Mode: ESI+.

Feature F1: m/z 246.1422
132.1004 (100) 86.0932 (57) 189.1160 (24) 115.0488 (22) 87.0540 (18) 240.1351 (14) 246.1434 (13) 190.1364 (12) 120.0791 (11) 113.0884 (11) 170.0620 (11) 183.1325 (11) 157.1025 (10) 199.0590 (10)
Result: Low-mass fragments fit 115.0488 C4H7N2O2+, 87.0540 C3H7N2O+. No formula scored well. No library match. Observed at 0.7 min.

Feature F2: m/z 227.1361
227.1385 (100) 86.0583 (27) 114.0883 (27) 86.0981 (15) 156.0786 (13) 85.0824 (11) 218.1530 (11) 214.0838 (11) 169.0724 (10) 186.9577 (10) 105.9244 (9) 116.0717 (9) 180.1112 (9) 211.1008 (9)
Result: No formula scored well. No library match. Observed at 1.3 min.

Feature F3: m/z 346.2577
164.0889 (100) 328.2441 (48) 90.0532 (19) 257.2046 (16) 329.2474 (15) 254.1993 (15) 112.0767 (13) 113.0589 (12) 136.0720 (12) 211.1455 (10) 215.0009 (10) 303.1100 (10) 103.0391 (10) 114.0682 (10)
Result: Ion formula probably C18H36NO5+. Much of the strong signal is not assigned to this ion. Observed at 4.2 min.

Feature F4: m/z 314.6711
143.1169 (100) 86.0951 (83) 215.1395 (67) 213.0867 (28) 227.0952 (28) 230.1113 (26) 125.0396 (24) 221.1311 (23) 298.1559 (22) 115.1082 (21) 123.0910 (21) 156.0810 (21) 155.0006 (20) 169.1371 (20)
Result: Low-mass fragments fit 86.0951 C5H12N+. Possible markers: 86.0951 (leucine or isoleucine immonium). No formula scored well. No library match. Observed at 1.2 min.

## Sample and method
Study organism: Homo sapiens
MS platform: maXis
This injection: extract: SPE, 100% methanol elution; method: C18 reverse phase, positive ESI, maXis Impact HD; medium: brain heart infusion broth; strain: Clostridiales sp. F0540; setting: anaerobic; material: culture supernatant
Title: HMP cultures full set
Accession: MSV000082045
